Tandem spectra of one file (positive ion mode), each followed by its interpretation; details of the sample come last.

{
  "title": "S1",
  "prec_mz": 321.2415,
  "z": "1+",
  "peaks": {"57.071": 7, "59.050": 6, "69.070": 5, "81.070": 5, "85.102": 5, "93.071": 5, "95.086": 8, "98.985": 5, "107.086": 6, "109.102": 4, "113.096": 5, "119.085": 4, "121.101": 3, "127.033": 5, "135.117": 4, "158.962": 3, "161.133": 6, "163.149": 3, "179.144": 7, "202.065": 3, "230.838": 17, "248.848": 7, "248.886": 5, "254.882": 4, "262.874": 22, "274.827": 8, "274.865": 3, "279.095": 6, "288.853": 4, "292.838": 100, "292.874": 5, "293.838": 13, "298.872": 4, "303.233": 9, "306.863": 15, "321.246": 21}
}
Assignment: Small ions: 107.086 C8H11+, 95.086 C7H11+, 57.071 C4H9+. No formula scored well. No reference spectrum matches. Retention 12.2 min.

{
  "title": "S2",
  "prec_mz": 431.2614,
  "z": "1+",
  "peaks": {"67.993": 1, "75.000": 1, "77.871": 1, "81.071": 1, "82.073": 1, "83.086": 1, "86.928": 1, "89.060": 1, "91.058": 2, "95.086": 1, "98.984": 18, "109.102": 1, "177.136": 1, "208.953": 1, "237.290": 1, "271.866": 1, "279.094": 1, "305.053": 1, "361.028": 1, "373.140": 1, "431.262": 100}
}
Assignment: Tentative composition C20H40NaO8+. Another ion of the same compound would help confirm this. Retention 12.2 min.

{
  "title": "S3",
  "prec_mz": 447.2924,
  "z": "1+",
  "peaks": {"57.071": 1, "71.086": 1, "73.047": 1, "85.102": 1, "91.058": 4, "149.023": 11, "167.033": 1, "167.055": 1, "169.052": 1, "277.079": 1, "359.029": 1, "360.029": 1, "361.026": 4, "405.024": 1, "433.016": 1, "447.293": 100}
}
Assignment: Ion formula C21H44NaO8+; adduct and structure open. Another ion of the same compound would help confirm this. Retention 12.1 min.

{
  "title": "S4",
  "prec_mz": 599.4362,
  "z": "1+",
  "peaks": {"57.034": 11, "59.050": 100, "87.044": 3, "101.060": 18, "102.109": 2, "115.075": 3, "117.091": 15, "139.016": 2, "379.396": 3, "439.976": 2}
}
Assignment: [M+H]+ of C30H62O11; a weak lead is CC(O)COC(C)COC(C)COC(C)COC(C)COCC(C)OCC(C)OCC(C)OCC(C)OCC(C)O or something close to it. Class: Organooxygen compounds. Retention 12.3 min.
Structure candidates for C30H62O11 [M+H]+, most likely first: PPG (10), CC(O)COC(C)COC(C)COC(C)COC(C)COC(C)COC(C)COC(C)COC(C)COC(C)CO 0.30; CC(O)COC(C)COC(C)COC(C)COC(C)COCC(C)OCC(C)OCC(C)OCC(C)OCC(C)O 0.13; something else 0.57

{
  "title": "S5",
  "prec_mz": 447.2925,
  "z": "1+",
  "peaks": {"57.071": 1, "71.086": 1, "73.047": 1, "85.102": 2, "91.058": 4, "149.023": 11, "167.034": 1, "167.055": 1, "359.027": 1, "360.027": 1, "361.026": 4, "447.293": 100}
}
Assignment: Ion formula C21H44NaO8+; adduct and structure open. Another ion of the same compound would help confirm this. Retention 12.5 min.

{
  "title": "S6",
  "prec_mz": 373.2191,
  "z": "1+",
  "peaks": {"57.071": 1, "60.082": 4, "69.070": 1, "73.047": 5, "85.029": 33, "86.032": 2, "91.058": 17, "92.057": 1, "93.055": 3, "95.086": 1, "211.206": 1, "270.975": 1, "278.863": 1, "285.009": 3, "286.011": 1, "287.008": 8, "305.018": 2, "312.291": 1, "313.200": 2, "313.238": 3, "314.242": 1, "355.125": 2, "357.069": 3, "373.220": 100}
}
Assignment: Small ions: 93.055 C3H9O3+, 85.029 C4H5O2+. No formula scored well. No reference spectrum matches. Retention 12.4 min.

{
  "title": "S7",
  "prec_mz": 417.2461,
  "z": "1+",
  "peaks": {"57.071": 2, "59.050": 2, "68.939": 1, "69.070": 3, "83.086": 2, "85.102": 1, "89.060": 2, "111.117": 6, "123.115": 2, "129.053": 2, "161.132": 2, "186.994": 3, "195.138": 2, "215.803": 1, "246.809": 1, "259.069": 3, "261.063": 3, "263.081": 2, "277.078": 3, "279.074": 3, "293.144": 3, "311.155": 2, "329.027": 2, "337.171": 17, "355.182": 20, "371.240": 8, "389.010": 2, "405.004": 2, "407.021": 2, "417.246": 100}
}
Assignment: Small ions: 111.117 C8H15+, 89.060 C4H9O2+, 69.070 C5H9+. No formula scored well. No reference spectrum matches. Retention 12.4 min.

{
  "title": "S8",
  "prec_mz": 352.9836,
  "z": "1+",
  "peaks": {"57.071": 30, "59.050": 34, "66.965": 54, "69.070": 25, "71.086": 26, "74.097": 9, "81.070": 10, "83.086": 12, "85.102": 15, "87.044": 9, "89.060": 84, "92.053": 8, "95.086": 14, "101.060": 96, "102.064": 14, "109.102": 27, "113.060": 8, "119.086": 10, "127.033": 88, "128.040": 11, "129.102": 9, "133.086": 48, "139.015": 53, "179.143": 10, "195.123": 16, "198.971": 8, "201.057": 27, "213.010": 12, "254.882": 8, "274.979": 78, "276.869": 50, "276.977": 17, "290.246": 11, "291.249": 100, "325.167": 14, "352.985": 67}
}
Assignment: Small ions: 133.086 C6H13O3+, 101.060 C5H9O2+, 89.060 C4H9O2+. No formula scored well. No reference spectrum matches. Retention 12.2 min.

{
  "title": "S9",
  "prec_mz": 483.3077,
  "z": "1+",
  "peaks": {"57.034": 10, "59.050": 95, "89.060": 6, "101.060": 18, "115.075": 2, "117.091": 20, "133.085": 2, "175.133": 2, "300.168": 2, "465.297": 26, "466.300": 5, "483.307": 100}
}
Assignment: Small ions: 117.091 C6H13O2+, 101.060 C5H9O2+, 89.060 C4H9O2+. No formula scored well. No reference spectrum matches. Retention 12.1 min.

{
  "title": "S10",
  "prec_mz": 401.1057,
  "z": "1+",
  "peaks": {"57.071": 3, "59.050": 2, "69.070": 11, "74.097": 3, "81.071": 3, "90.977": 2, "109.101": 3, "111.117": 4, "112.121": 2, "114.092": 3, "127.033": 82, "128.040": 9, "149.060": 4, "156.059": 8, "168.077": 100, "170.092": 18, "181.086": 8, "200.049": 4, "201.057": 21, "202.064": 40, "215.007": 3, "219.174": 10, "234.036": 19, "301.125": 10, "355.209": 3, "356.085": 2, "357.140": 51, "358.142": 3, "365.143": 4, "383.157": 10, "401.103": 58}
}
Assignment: Tentative composition C14H21N6O4S2+. Retention 12.3 min.
Structure candidates for C14H20N6O4S2 [M+H]+, most likely first: ovothiol A disulfide, Cn1cnc(SSc2ncn(C)c2CC(N)C(=O)O)c1CC(N)C(=O)O 0.45; something else 0.55

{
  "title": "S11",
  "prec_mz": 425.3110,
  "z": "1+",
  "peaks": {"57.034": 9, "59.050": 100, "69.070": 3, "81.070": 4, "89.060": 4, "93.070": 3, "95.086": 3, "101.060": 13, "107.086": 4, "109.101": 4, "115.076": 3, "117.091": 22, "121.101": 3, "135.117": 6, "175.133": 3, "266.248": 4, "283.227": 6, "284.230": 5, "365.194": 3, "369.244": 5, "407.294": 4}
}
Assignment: Tentatively PPG (7), CC(O)COC(C)COC(C)COC(C)COC(C)COC(C)COC(C)CO (C21H44O8, [M+H]+). Class: Organooxygen compounds. Retention 12.2 min.
Structure candidates for C21H44O8 [M+H]+, most likely first: PPG (7), CC(O)COC(C)COC(C)COC(C)COC(C)COC(C)COC(C)CO 0.70; something else 0.30

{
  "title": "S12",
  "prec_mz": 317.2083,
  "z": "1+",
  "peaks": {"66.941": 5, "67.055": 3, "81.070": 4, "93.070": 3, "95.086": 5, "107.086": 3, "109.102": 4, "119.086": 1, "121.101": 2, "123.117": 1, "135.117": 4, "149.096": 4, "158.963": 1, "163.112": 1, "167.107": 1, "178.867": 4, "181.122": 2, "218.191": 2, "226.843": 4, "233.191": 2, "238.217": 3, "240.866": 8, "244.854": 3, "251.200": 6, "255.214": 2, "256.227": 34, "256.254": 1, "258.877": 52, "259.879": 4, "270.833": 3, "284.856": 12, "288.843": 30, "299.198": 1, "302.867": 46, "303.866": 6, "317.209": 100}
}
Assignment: Small ions: 109.102 C8H13+, 95.086 C7H11+, 81.070 C6H9+. No formula scored well. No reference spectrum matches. Retention 12.5 min.

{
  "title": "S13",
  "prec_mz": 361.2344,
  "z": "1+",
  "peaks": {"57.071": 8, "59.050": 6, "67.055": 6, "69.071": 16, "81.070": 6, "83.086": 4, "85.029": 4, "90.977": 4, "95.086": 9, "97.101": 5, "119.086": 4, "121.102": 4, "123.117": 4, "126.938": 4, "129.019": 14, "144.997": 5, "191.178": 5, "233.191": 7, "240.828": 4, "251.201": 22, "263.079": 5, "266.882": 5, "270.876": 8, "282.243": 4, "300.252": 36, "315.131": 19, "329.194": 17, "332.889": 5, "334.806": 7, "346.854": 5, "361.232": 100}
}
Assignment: Small ions: 129.019 C5H5O4+, 95.086 C7H11+, 69.071 C5H9+. No formula scored well. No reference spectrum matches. Retention 12.4 min.

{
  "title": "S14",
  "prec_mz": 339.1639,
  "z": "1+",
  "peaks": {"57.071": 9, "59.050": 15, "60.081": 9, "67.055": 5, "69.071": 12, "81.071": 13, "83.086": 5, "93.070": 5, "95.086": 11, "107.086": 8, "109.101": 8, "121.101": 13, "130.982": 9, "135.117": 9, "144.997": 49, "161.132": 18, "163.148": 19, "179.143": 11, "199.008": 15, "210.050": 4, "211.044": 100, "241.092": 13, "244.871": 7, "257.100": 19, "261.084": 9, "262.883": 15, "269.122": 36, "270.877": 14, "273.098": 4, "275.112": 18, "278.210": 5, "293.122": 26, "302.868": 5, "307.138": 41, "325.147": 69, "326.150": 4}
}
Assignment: Neutral losses: CH4O to 307.138, C2H6O to 293.122. Small ions: 161.132 C12H17+, 81.071 C6H9+, 59.050 C3H7O+. No formula scored well. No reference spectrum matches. Retention 12.2 min.

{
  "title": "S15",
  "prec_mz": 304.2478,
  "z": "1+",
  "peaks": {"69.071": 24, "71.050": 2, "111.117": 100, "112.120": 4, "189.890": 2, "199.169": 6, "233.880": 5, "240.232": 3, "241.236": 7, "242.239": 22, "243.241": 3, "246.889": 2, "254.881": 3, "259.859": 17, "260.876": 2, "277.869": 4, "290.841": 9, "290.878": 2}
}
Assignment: Tentatively 2,2,4-Trimethyl-1,3-pentadienol diisobutyrate, CC(C)C(=O)OCC(C)(C)C(OC(=O)C(C)C)C(C)C (C16H30O4, [M+NH4]+). Retention 12.4 min.
Structure candidates for C16H30O4 [M+NH4]+, most likely first: 2,2,4-Trimethyl-1,3-pentadienol diisobutyrate, CC(C)C(=O)OCC(C)(C)C(OC(=O)C(C)C)C(C)C 0.69; (3-butanoyloxy-2,2,4-trimethylpentyl) butanoate, CCCC(=O)OCC(C)(C)C(OC(=O)CCC)C(C)C 0.05; something else 0.26

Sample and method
Organism or sample type: Bathymodiolus azoricus
Acquired on: Q Exactive
Preparation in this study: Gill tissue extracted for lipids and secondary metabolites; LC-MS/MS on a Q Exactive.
Material: gill tissue
Title: Bathymodiolus comp
Accession: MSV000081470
